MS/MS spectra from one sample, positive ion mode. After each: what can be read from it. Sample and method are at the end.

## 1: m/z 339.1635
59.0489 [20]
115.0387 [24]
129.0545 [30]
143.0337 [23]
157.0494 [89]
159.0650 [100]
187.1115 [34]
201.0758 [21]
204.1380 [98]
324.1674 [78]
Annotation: Low-mass fragments fit 143.0337 C6H7O4+, 129.0545 C6H9O3+, 115.0387 C5H7O3+, 59.0489 C3H7O+. RT 4.2 min.

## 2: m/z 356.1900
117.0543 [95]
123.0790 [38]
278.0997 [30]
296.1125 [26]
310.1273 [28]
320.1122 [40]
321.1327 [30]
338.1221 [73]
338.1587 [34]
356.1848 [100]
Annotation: Low-mass fragments fit 117.0543 C5H9O3+. RT 4.3 min.

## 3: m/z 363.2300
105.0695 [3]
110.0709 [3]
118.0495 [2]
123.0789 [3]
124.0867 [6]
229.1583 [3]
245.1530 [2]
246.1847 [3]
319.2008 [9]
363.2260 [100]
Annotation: Low-mass fragments fit 124.0867 C6H10N3+, 118.0495 C4H8NO3+, 110.0709 C5H8N3+, 105.0695 C8H9+. RT 4.3 min.

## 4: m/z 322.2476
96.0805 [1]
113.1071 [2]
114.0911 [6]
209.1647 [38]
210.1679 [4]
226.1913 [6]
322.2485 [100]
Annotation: Ion formula probably C18H32N3O2+. Confidence 0.83. RT 4.3 min.
Assigned peaks: 322.2485 C18H32N3O2+ precursor | 226.1913 C12H24N3O+ | 209.1647 C12H21N2O+ | 114.0911 C6H12NO+ | 113.1071 C6H13N2+

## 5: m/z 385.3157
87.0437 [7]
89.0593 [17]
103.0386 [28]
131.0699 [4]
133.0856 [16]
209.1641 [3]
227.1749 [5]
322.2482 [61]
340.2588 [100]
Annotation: Precursor loses C2H7N to 340.2588. Low-mass fragments fit 133.0856 C6H13O3+, 103.0386 C4H7O3+, 89.0593 C4H9O2+, 87.0437 C4H7O2+. RT 4.3 min.

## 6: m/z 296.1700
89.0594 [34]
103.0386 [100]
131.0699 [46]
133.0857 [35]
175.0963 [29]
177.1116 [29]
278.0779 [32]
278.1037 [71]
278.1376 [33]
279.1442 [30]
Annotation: [M+NH4]+ of C12H22O7; best candidate, uncertain: 1,4,7,10,13,16-hexaoxacyclooctadecan-2-one, O=C1COCCOCCOCCOCCOCCO1. Confidence 0.60. RT 4.3 min.
Possible structures for C12H22O7 [M+NH4]+ (probability): 1,4,7,10,13,16-hexaoxacyclooctadecan-2-one, O=C1COCCOCCOCCOCCOCCO1: 60% | not listed: 40%
Assigned peaks: 177.1116 C8H17O4+ | 175.0963 C8H15O4+ | 133.0857 C6H13O3+ | 131.0699 C6H11O3+ | 103.0386 C4H7O3+ | 89.0594 C4H9O2+

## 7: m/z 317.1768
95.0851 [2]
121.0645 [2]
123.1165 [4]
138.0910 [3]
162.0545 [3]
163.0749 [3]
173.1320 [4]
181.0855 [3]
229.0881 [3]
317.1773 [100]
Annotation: Low-mass fragments fit 173.1320 C13H17+, 123.1165 C9H15+, 95.0851 C7H11+. RT 4.5 min.

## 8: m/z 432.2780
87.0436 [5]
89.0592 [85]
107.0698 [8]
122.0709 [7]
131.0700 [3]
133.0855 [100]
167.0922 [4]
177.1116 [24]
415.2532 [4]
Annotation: [M+NH4]+ of C18H38O10, probably Nonaethylene glycol, OCCOCCOCCOCCOCCOCCOCCOCCOCCO. Likely class: Organooxygen compounds. Confidence 0.87. RT 4.5 min.
Possible structures for C18H38O10 [M+NH4]+ (probability): Nonaethylene glycol, OCCOCCOCCOCCOCCOCCOCCOCCOCCO: 87% | not listed: 13%
Assigned peaks: 415.2532 C18H39O10+ | 177.1116 C8H17O4+ | 133.0855 C6H13O3+ | 107.0698 C4H11O3+ | 89.0592 C4H9O2+ | 87.0436 C4H7O2+

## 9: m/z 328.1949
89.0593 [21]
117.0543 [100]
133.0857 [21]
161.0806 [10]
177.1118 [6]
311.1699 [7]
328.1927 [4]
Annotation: [M+NH4]+ of C13H26O8, probably COC(=O)COCCOCCOCCOCCOCCO. Confidence 0.73. RT 4.6 min.
Possible structures for C13H26O8 [M+NH4]+ (probability): COC(=O)COCCOCCOCCOCCOCCO: 73% | not listed: 27%
Assigned peaks: 328.1927 C13H30NO8+ precursor | 311.1699 C13H27O8+ | 177.1118 C8H17O4+ | 161.0806 C7H13O4+ | 133.0857 C6H13O3+ | 117.0543 C5H9O3+ | 89.0593 C4H9O2+

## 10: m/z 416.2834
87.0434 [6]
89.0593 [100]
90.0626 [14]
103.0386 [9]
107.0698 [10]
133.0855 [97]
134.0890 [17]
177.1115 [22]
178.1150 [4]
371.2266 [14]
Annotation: Likely formula C18H38O9 ([M+NH4]+, ion C18H42NO9+). Likely class: Organooxygen compounds. Confidence 0.83. RT 4.6 min.
Possible structures for C18H38O9 [M+NH4]+ (probability): 3,6,9,12,15,18,21,24-octaoxahexacosan-1-ol, CCOCCOCCOCCOCCOCCOCCOCCOCCO: 41% | not listed: 59%
Assigned peaks: 371.2266 C16H35O9+ | 177.1115 C8H17O4+ | 133.0855 C6H13O3+ | 107.0698 C4H11O3+ | 103.0386 C4H7O3+ | 89.0593 C4H9O2+ | 87.0434 C4H7O2+

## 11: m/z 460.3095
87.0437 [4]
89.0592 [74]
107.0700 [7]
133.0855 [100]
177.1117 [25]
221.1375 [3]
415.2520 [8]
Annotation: [M+NH4]+ of C20H42O10; best candidate, uncertain: PEG-10EO, CCOCCOCCOCCOCCOCCOCCOCCOCCOCCO. Likely class: Organooxygen compounds. Confidence 0.54. RT 4.7 min.
Possible structures for C20H42O10 [M+NH4]+ (probability): PEG-10EO, CCOCCOCCOCCOCCOCCOCCOCCOCCOCCO: 54% | not listed: 46%
Assigned peaks: 415.2520 C18H39O10+ | 177.1117 C8H17O4+ | 133.0855 C6H13O3+ | 107.0700 C4H11O3+ | 89.0592 C4H9O2+

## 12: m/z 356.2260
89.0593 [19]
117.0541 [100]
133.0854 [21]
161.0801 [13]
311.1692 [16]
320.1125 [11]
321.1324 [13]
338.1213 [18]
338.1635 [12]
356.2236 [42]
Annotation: Likely formula C15H30O8 ([M+NH4]+, ion C15H34NO8+). Confidence 0.89. RT 4.7 min.
Possible structures for C15H30O8 [M+NH4]+ (probability): CCOCCOCCOCCOCCOCCOCC(=O)OC: 10% | CCOC(=O)CCOCCOCCOCCOCCOCCO: 3% | not listed: 87%
Assigned peaks: 356.2236 C15H34NO8+ precursor | 311.1692 C13H27O8+ | 161.0801 C7H13O4+ | 133.0854 C6H13O3+ | 117.0541 C5H9O3+ | 89.0593 C4H9O2+

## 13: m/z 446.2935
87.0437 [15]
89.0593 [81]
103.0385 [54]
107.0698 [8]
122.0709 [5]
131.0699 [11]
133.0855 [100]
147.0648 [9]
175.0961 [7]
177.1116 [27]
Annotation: Likely formula C19H40O10 ([M+NH4]+, ion C19H44NO10+). Likely class: Organooxygen compounds. Confidence 0.85. RT 4.7 min.
Possible structures for C19H40O10 [M+NH4]+ (probability): nonaethylene glycol monomethyl ether, COCCOCCOCCOCCOCCOCCOCCOCCOCCO: 46% | not listed: 54%
Assigned peaks: 177.1116 C8H17O4+ | 175.0961 C8H15O4+ | 147.0648 C6H11O4+ | 133.0855 C6H13O3+ | 131.0699 C6H11O3+ | 107.0698 C4H11O3+ | 103.0385 C4H7O3+ | 89.0593 C4H9O2+ | 87.0437 C4H7O2+

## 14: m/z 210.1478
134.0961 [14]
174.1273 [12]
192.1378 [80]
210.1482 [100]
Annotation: [M+H]+ of C12H19NO2, probably 1-[N-(2-hydroxypropyl)anilino]propan-2-ol, CC(O)CN(CC(C)O)c1ccccc1. Confidence 0.71. RT 4.8 min.
Possible structures for C12H19NO2 [M+H]+ (probability): 1-[N-(2-hydroxypropyl)anilino]propan-2-ol, CC(O)CN(CC(C)O)c1ccccc1: 71% | 1-[2-(2-hydroxypropylamino)phenyl]propan-2-ol, CC(O)CNc1ccccc1CC(C)O: 4% | not listed: 25%
Assigned peaks: 210.1482 C12H20NO2+ precursor | 192.1378 C12H18NO+ | 174.1273 C12H16N+ | 134.0961 C9H12N+

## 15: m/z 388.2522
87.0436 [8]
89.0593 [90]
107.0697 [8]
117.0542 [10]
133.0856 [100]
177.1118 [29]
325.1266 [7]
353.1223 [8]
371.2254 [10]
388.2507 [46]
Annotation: [M+NH4]+ of C16H34O9; best candidate, uncertain: Octaethylene glycol, OCCOCCOCCOCCOCCOCCOCCOCCO. Confidence 0.51. RT 4.8 min.
Possible structures for C16H34O9 [M+NH4]+ (probability): Octaethylene glycol, OCCOCCOCCOCCOCCOCCOCCOCCO: 51% | not listed: 49%
Assigned peaks: 388.2507 C16H38NO9+ precursor | 371.2254 C16H35O9+ | 177.1118 C8H17O4+ | 133.0856 C6H13O3+ | 117.0542 C5H9O3+ | 107.0697 C4H11O3+ | 89.0593 C4H9O2+ | 87.0436 C4H7O2+

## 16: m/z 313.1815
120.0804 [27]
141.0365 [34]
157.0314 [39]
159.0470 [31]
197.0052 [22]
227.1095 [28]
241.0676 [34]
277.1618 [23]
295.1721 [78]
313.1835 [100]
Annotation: Precursor loses H2O to 295.1721, 2 H2O to 277.1618. RT 4.9 min.

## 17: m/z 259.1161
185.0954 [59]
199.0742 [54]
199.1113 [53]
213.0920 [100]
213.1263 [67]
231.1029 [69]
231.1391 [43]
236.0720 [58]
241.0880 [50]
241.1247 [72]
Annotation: Ion formula probably C12H19O6+. Another ion of the same compound would help confirm this. RT 4.9 min.

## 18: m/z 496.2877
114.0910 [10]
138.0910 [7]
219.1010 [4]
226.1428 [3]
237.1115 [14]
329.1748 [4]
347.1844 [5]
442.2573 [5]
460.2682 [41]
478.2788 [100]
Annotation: Likely formula C26H41NO8 ([M+H]+, ion C26H42NO8+). Confidence 0.86. RT 5.0 min.
Assigned peaks: 478.2788 C26H40NO7+ | 460.2682 C26H38NO6+ | 442.2573 C26H36NO5+ | 347.1844 C20H27O5+ | 237.1115 C13H17O4+ | 138.0910 C8H12NO+ | 114.0910 C6H12NO+

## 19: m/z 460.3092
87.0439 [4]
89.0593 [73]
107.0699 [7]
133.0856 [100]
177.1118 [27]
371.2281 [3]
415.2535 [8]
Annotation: [M+NH4]+ of C20H42O10; best candidate, uncertain: PEG-10EO, CCOCCOCCOCCOCCOCCOCCOCCOCCOCCO. Confidence 0.54. RT 5.1 min.
Possible structures for C20H42O10 [M+NH4]+ (probability): PEG-10EO, CCOCCOCCOCCOCCOCCOCCOCCOCCOCCO: 54% | not listed: 46%
Assigned peaks: 415.2535 C18H39O10+ | 177.1118 C8H17O4+ | 133.0856 C6H13O3+ | 107.0699 C4H11O3+ | 89.0593 C4H9O2+

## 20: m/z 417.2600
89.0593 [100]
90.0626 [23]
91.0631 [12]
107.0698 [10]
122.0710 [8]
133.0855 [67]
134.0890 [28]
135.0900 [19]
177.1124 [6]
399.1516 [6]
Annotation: Low-mass fragments fit 133.0855 C6H13O3+, 122.0710 C6H8N3+, 107.0698 C4H11O3+, 89.0593 C4H9O2+. RT 5.1 min.

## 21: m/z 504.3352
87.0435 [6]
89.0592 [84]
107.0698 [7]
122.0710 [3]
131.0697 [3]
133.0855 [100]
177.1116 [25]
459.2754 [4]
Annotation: [M+NH4]+ of C22H46O11; best candidate, uncertain: CCOCCOCCOCCOCCOCCOCCOCCOCCOCCOCCO. Confidence 0.64. RT 5.2 min.
Possible structures for C22H46O11 [M+NH4]+ (probability): CCOCCOCCOCCOCCOCCOCCOCCOCCOCCOCCO: 64% | OCCOCCOCCOCCOCCCCOCCOCCOCCOCCOCCO: 3% | not listed: 33%
Assigned peaks: 177.1116 C8H17O4+ | 133.0855 C6H13O3+ | 107.0698 C4H11O3+ | 89.0592 C4H9O2+ | 87.0435 C4H7O2+

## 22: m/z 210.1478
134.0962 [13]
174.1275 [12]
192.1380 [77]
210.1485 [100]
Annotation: [M+H]+ of C12H19NO2, probably 1-[N-(2-hydroxypropyl)anilino]propan-2-ol, CC(O)CN(CC(C)O)c1ccccc1. Confidence 0.71. RT 5.2 min.
Possible structures for C12H19NO2 [M+H]+ (probability): 1-[N-(2-hydroxypropyl)anilino]propan-2-ol, CC(O)CN(CC(C)O)c1ccccc1: 71% | 1-[2-(2-hydroxypropylamino)phenyl]propan-2-ol, CC(O)CNc1ccccc1CC(C)O: 4% | not listed: 25%
Assigned peaks: 210.1485 C12H20NO2+ precursor | 192.1380 C12H18NO+ | 174.1275 C12H16N+ | 134.0962 C9H12N+

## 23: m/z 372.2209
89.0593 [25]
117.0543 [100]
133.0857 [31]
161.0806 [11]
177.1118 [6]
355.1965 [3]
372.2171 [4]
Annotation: [M+NH4]+ of C15H30O9, probably COC(=O)COCCOCCOCCOCCOCCOCCO. Likely class: Carboxylic acids and derivatives. Confidence 0.73. RT 5.2 min.
Possible structures for C15H30O9 [M+NH4]+ (probability): COC(=O)COCCOCCOCCOCCOCCOCCO: 73% | O=C(O)CCOCCOCCOCCOCCOCCOCCO: 5% | not listed: 22%
Assigned peaks: 372.2171 C15H34NO9+ precursor | 177.1118 C8H17O4+ | 161.0806 C7H13O4+ | 133.0857 C6H13O3+ | 117.0543 C5H9O3+ | 89.0593 C4H9O2+

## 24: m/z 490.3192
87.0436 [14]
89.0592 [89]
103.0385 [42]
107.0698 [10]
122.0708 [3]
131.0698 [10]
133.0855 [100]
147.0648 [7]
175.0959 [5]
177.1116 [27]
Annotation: [M+NH4]+ of C21H44O11; best candidate, uncertain: COCCOCCOCCOCCOCCOCCOCCOCCOCCOCCO. Confidence 0.53. RT 5.2 min.
Possible structures for C21H44O11 [M+NH4]+ (probability): COCCOCCOCCOCCOCCOCCOCCOCCOCCOCCO: 53% | not listed: 47%
Assigned peaks: 177.1116 C8H17O4+ | 175.0959 C8H15O4+ | 147.0648 C6H11O4+ | 133.0855 C6H13O3+ | 131.0698 C6H11O3+ | 107.0698 C4H11O3+ | 103.0385 C4H7O3+ | 89.0592 C4H9O2+ | 87.0436 C4H7O2+

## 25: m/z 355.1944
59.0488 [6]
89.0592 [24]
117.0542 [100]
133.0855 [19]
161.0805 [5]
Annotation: [M+H]+ of C15H30O9; best candidate, uncertain: COC(=O)COCCOCCOCCOCCOCCOCCO. Confidence 0.62. RT 5.3 min.
Possible structures for C15H30O9 [M+H]+ (probability): COC(=O)COCCOCCOCCOCCOCCOCCO: 62% | not listed: 38%
Assigned peaks: 161.0805 C7H13O4+ | 133.0855 C6H13O3+ | 117.0542 C5H9O3+ | 89.0592 C4H9O2+ | 59.0488 C3H7O+

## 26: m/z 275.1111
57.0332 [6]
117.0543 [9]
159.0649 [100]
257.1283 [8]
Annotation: Ion formula probably C12H19O7+. This spectrum alone may not be enough to confirm it. Confidence 0.60. RT 5.5 min.
Assigned peaks: 159.0649 C7H11O4+ | 117.0543 C5H9O3+ | 57.0332 C3H5O+

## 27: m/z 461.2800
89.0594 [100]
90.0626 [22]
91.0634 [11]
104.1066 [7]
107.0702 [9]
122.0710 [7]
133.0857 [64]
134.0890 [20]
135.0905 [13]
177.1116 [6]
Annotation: Low-mass fragments fit 135.0905 C8H11N2+, 133.0857 C6H13O3+, 122.0710 C6H8N3+, 107.0702 C4H11O3+, 104.1066 C5H14NO+, 89.0594 C4H9O2+. RT 5.5 min.

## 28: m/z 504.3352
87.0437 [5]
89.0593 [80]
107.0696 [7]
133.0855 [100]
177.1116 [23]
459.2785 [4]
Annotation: [M+NH4]+ of C22H46O11; best candidate, uncertain: CCOCCOCCOCCOCCOCCOCCOCCOCCOCCOCCO. Likely class: Organooxygen compounds. Confidence 0.64. RT 5.6 min.
Possible structures for C22H46O11 [M+NH4]+ (probability): CCOCCOCCOCCOCCOCCOCCOCCOCCOCCOCCO: 64% | OCCOCCOCCOCCOCCCCOCCOCCOCCOCCOCCO: 3% | not listed: 33%
Assigned peaks: 177.1116 C8H17O4+ | 133.0855 C6H13O3+ | 107.0696 C4H11O3+ | 89.0593 C4H9O2+ | 87.0437 C4H7O2+

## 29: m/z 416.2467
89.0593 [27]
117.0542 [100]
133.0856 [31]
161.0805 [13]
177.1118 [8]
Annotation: Tentatively COC(=O)COCCOCCOCCOCCOCCOCCOCCO or a related isomer (C17H34O10, [M+NH4]+). Likely class: Carboxylic acids and derivatives. Confidence 0.52. RT 5.6 min.
Possible structures for C17H34O10 [M+NH4]+ (probability): COC(=O)COCCOCCOCCOCCOCCOCCOCCO: 38% | not listed: 62%
Assigned peaks: 177.1118 C8H17O4+ | 161.0805 C7H13O4+ | 133.0856 C6H13O3+ | 117.0542 C5H9O3+ | 89.0593 C4H9O2+

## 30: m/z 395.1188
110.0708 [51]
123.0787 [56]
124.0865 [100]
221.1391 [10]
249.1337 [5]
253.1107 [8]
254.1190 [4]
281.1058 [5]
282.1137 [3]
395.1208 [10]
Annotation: Ranked ion formulas (unconfirmed): C17H23N4O3S2+ (100% of fragment height). Top candidate: [M+H]+ of C17H22N4O3S2. If C17H23N4O3S2+: fragment formulas: 281.1058 C12H17N4O2S+, 253.1107 C11H17N4OS+, 249.1337 C12H17N4O2+, 124.0865 C6H10N3+, 110.0708 C5H8N3+. RT 5.7 min.

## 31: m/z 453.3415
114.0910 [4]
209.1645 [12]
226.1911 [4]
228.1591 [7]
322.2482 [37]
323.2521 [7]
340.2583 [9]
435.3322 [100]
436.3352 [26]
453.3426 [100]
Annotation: [M+H]+ of C24H44N4O4; best candidate, uncertain: O=C1CCCCCNC(=O)CCCCCNC(=O)CCCCCNC(=O)CCCCCN1. Likely class: Lactams. Confidence 0.65. RT 5.8 min.
Possible structures for C24H44N4O4 [M+H]+ (probability): O=C1CCCCCNC(=O)CCCCCNC(=O)CCCCCNC(=O)CCCCCN1: 65% | not listed: 35%
Assigned peaks: 453.3426 C24H45N4O4+ precursor | 435.3322 C24H43N4O3+ | 340.2583 C18H34N3O3+ | 322.2482 C18H32N3O2+ | 228.1591 C12H22NO3+ | 209.1645 C12H21N2O+

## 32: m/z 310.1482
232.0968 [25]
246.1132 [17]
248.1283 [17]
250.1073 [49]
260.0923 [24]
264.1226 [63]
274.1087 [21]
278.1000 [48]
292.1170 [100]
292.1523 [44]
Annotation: Composition C12H24NO8+; not identified further. This scan alone may not settle the call. RT 5.8 min.

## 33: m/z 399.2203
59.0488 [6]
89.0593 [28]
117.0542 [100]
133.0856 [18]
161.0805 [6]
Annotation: [M+H]+ of C17H34O10; best candidate, uncertain: COC(=O)COCCOCCOCCOCCOCCOCCOCCO. Confidence 0.60. RT 5.9 min.
Possible structures for C17H34O10 [M+H]+ (probability): COC(=O)COCCOCCOCCOCCOCCOCCOCCO: 60% | O=C(O)CCOCCOCCOCCOCCOCCOCCOCCO: 5% | not listed: 35%
Assigned peaks: 161.0805 C7H13O4+ | 133.0856 C6H13O3+ | 117.0542 C5H9O3+ | 89.0593 C4H9O2+ | 59.0488 C3H7O+

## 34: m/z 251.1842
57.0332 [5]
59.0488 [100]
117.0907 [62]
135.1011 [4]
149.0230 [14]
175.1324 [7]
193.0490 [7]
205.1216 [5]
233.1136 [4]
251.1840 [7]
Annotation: [M+H]+ of C12H26O5; best candidate, uncertain: Tetrapropylene glycol, CC(O)COC(C)COC(C)COC(C)CO. Confidence 0.51. RT 5.9 min.
Possible structures for C12H26O5 [M+H]+ (probability): Tetrapropylene glycol, CC(O)COC(C)COC(C)COC(C)CO: 51% | CC(O)COCC(C)OC(C)COCC(C)O: 7% | 1-[2-[2-(2-hydroxypropoxy)propoxy]propoxy]propan-2-ol, CC(O)COCC(C)OCC(C)OCC(C)O: 6% | 3-[3-[3-(3-hydroxypropoxy)propoxy]propoxy]propan-1-ol, OCCCOCCCOCCCOCCCO: 4% | not listed: 32%
Assigned peaks: 251.1840 C12H27O5+ precursor | 175.1324 C9H19O3+ | 117.0907 C6H13O2+ | 59.0488 C3H7O+ | 57.0332 C3H5O+

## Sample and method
Source given for the study: environmental samples
Instrument: LTQ Orbitrap Elite
Extract: solid phase extraction, PPL 200 mg
Material: bulk seawater dissolved organic matter
Study: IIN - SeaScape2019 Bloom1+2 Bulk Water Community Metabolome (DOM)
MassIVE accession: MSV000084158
